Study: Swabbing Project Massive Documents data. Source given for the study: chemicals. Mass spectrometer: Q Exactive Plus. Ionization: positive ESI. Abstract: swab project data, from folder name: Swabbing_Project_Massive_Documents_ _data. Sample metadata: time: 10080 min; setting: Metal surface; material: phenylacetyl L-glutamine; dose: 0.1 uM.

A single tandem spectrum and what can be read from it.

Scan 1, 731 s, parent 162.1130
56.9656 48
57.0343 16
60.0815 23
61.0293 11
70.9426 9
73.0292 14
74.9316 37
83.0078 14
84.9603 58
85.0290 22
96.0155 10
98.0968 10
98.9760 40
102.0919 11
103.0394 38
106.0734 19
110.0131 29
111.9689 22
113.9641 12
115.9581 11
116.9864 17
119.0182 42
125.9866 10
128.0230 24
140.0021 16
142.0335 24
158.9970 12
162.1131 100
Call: Main product ions: 103.0394 C4H7O3+, 85.0290 C4H5O2+, 73.0292 C3H5O2+, 61.0293 C2H5O2+, 60.0815 C3H10N+, 57.0343 C3H5O+. Ion formula C7H16NO3+; adduct and structure open. Some main peaks are unassigned, so the spectrum may be mixed.
